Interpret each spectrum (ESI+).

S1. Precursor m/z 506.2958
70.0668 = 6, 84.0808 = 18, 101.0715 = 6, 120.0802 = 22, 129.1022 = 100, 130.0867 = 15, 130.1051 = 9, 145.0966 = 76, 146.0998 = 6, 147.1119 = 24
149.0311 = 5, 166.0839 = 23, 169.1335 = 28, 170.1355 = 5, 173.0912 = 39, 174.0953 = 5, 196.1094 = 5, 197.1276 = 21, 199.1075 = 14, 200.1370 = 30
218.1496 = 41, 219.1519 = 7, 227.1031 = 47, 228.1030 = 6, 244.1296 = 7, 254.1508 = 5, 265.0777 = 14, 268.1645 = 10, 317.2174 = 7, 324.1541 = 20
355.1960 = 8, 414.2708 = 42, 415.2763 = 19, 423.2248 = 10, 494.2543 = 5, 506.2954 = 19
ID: By mass alone: 169.1335 C9H17N2O+, 147.1119 C6H15N2O2+, 84.0808 C5H10N+. Commonly read as 84.0808 (lysine or pipecolate immonium), though other structures fit. RT = 0.5 min

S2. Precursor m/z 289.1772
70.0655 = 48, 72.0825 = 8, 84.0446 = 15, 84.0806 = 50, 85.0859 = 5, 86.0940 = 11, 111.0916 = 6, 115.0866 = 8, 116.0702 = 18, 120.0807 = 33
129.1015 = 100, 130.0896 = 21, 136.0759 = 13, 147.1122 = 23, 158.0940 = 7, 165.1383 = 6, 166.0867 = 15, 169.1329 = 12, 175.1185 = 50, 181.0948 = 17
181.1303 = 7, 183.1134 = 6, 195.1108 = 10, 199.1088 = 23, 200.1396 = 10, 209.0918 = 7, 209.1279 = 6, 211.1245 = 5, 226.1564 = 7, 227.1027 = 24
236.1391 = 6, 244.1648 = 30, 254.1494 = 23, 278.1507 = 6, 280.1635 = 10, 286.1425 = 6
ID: By mass alone: 165.1383 C10H17N2+, 116.0702 C5H10NO2+, 115.0866 C5H11N2O+, 111.0916 C6H11N2+, 84.0806 C5H10N+, 84.0446 C4H6NO+, 70.0655 C4H8N+. Commonly read as 84.0806 (lysine or pipecolate immonium), 84.0446 (glutamate or glutamine fragment), 70.0655 (proline immonium), though other structures fit. RT = 0.6 min

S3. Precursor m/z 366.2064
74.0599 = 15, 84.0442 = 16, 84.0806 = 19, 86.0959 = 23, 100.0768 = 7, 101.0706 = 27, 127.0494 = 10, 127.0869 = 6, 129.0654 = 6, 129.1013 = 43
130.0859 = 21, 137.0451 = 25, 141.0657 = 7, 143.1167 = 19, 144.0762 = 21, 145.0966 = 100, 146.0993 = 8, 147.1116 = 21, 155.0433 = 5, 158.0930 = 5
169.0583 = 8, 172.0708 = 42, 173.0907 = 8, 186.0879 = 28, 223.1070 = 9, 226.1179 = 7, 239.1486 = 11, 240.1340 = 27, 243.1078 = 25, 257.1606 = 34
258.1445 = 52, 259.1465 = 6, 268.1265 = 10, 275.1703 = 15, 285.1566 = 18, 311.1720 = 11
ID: By mass alone: 173.0907 C7H13N2O3+, 147.1116 C6H15N2O2+, 130.0859 C6H12NO2+, 127.0869 C6H11N2O+, 127.0494 C5H7N2O2+, 101.0706 C4H9N2O+, 86.0959 C5H12N+, 84.0806 C5H10N+, 84.0442 C4H6NO+, 74.0599 C3H8NO+. Commonly read as 86.0959 (leucine or isoleucine immonium), 84.0806 (lysine or pipecolate immonium), 84.0442 (glutamate or glutamine fragment), though other structures fit. RT = 0.4 min

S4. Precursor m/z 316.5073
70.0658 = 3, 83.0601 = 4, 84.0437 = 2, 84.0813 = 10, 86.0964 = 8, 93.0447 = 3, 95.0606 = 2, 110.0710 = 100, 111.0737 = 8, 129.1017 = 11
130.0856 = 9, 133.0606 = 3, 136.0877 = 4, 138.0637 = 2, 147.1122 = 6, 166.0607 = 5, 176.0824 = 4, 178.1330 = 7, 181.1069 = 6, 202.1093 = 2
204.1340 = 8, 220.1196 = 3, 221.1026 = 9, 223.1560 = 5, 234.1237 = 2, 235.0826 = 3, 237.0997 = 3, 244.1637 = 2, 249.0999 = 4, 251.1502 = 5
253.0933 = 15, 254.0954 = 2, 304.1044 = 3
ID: By mass alone: 86.0964 C5H12N+, 84.0813 C5H10N+. RT = 0.5 min

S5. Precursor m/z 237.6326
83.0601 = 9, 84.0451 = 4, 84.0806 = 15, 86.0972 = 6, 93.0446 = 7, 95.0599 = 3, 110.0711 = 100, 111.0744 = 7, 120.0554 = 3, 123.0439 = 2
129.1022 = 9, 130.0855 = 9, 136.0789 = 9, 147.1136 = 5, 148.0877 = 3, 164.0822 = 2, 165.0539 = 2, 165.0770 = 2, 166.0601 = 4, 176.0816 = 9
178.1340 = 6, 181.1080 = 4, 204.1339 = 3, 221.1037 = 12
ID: Unknown. RT = 0.5 min

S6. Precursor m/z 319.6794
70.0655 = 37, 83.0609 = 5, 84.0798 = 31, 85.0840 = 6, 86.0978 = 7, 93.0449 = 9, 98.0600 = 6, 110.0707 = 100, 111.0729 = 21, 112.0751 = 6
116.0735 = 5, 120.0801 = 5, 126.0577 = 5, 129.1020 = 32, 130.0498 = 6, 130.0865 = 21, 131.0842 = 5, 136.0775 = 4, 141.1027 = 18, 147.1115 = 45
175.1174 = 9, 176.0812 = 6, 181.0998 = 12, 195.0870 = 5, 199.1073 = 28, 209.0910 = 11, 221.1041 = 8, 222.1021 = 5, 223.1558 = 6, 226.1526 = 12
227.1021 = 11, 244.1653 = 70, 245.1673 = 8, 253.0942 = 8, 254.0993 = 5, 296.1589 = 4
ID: By mass alone: 98.0600 C5H8NO+, 84.0798 C5H10N+, 70.0655 C4H8N+. Commonly read as 84.0798 (lysine or pipecolate immonium), 70.0655 (proline immonium), though other structures fit. RT = 0.5 min

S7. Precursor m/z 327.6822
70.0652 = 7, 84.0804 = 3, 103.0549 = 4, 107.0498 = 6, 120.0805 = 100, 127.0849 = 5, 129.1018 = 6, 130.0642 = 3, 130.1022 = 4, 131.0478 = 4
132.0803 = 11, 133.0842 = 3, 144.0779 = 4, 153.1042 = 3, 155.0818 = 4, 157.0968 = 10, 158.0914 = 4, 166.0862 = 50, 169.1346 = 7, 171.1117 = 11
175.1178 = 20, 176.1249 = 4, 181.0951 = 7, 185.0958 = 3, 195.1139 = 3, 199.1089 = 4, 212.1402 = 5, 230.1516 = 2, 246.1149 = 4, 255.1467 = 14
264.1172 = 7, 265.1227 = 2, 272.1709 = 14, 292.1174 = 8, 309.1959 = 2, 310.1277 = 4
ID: By mass alone: 70.0652 C4H8N+. RT = 0.6 min

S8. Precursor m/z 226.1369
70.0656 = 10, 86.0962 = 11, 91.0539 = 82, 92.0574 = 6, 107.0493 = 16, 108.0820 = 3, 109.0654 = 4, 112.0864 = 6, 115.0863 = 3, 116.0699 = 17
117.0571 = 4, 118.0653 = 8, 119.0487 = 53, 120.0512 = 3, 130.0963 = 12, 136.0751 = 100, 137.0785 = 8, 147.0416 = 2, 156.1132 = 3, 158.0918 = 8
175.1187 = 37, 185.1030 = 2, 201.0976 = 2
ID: By mass alone: 91.0539 C7H7+, 86.0962 C5H12N+, 70.0656 C4H8N+. Commonly read as 91.0539 (benzyl or tropylium), though other structures fit. RT = 0.6 min

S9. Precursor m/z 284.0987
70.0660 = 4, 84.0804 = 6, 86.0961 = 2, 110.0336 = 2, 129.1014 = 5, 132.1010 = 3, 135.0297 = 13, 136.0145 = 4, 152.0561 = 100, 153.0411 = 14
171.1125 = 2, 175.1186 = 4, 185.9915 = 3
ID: Tentatively Guanosine, Nc1nc2c(ncn2C2OC(CO)C(O)C2O)c(=O)[nH]1 (C10H13N5O5, [M+H]+). Likely class: Purine nucleosides. Estimated probability 0.64. RT = 0.4 min.
Possible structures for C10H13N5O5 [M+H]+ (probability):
  Guanosine, Nc1nc2c(ncn2C2OC(CO)C(O)C2O)c(=O)[nH]1 0.64
  other 0.36
Assigned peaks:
  153.0411 = C7H7NO3+•
  152.0561 = C5H6N5O+ (loss of C5H8O4)
  135.0297 = C5H3N4O+ (loss of C5H11NO4)
  84.0804 = C5H10N+

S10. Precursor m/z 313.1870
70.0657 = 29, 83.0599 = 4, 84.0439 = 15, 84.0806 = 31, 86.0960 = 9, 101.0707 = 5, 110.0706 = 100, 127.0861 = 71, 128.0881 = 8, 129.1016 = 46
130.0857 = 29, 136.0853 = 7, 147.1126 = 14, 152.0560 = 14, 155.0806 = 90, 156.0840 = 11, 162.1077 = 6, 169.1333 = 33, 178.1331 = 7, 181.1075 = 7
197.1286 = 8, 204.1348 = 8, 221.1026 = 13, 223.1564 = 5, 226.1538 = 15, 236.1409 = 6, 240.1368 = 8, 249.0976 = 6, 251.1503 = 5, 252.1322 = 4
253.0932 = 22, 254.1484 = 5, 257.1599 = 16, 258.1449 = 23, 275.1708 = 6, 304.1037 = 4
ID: By mass alone: 169.1333 C9H17N2O+, 136.0853 C7H10N3+, 130.0857 C6H12NO2+, 86.0960 C5H12N+, 84.0806 C5H10N+, 84.0439 C4H6NO+, 70.0657 C4H8N+. Commonly read as 84.0806 (lysine or pipecolate immonium), 84.0439 (glutamate or glutamine fragment), 70.0657 (proline immonium), though other structures fit. RT = 0.4 min

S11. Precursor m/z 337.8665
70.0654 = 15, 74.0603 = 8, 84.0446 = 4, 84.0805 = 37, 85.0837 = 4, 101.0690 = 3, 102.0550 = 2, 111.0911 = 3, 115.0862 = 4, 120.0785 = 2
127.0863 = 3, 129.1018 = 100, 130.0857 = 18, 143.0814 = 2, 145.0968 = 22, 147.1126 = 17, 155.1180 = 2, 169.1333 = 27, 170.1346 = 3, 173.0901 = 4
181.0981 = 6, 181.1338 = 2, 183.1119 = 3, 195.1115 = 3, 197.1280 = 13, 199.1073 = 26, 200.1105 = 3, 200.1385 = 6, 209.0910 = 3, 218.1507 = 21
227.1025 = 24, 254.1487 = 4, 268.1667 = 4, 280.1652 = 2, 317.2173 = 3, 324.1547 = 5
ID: By mass alone: 84.0805 C5H10N+, 74.0603 C3H8NO+, 70.0654 C4H8N+. Commonly read as 84.0805 (lysine or pipecolate immonium), 70.0654 (proline immonium), though other structures fit. RT = 0.5 min

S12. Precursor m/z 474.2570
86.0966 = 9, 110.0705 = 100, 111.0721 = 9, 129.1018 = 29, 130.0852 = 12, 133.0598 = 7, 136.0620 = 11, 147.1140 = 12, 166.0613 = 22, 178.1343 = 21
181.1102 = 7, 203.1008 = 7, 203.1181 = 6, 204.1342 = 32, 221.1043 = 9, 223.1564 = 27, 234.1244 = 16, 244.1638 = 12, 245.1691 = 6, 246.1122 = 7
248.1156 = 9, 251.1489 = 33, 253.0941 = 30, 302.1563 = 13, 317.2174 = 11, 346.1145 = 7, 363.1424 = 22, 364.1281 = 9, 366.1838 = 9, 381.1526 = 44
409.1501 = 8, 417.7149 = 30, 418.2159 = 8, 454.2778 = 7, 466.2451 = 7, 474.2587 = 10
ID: By mass alone: 110.0705 C5H8N3+, 86.0966 C5H12N+. Commonly read as 110.0705 (histidine immonium), though other structures fit. RT = 0.5 min

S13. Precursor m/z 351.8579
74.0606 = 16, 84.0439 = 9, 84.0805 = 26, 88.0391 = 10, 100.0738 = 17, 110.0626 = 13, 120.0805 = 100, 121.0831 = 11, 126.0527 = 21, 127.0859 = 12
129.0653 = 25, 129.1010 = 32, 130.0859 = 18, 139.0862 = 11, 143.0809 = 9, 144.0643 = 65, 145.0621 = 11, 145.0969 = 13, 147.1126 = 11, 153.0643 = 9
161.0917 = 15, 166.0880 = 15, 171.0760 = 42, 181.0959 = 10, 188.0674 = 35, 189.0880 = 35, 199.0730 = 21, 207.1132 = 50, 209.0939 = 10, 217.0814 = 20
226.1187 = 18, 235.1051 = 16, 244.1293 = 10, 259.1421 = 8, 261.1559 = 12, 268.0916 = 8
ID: By mass alone: 144.0643 C6H10NO3+, 139.0862 C7H11N2O+, 130.0859 C6H12NO2+, 88.0391 C3H6NO2+, 84.0805 C5H10N+, 84.0439 C4H6NO+, 74.0606 C3H8NO+. Commonly read as 84.0805 (lysine or pipecolate immonium), though other structures fit. RT = 0.5 min

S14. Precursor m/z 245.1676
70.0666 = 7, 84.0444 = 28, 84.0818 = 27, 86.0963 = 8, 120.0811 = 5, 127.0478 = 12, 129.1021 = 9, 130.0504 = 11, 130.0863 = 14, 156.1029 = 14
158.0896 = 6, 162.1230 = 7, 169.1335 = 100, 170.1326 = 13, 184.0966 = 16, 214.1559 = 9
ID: By mass alone: 169.1335 C9H17N2O+, 86.0963 C5H12N+, 84.0444 C4H6NO+. Commonly read as 84.0444 (glutamate or glutamine fragment), though other structures fit. RT = 0.5 min

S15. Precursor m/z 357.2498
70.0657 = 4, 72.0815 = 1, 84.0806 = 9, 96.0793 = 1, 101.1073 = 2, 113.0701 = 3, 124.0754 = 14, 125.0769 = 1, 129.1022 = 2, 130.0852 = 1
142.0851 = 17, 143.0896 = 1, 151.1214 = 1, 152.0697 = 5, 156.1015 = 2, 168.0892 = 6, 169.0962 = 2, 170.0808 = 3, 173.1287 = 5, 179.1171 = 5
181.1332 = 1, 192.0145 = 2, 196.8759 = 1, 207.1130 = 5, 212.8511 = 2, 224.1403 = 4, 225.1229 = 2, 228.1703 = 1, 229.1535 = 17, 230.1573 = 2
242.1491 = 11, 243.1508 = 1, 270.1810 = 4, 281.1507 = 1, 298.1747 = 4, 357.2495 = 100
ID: Losses from the precursor: C3H9N to 298.1747. By mass alone: 170.0808 C8H12NO3+, 156.1015 C8H14NO2+, 151.1214 C9H15N2+, 124.0754 C7H10NO+, 113.0701 C5H9N2O+, 101.1073 C5H13N2+, 84.0806 C5H10N+, 70.0657 C4H8N+. Commonly read as 84.0806 (lysine or pipecolate immonium), 70.0657 (proline immonium), though other structures fit. RT = 0.3 min

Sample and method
Source given for the study: food metagenome
MS platform: maXis
Material: african catfish
Method: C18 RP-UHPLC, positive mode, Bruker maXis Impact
Setting: food
Food type: Catfish_cooked_NS_as_to_cooking_method
Extract: ethanol
Project: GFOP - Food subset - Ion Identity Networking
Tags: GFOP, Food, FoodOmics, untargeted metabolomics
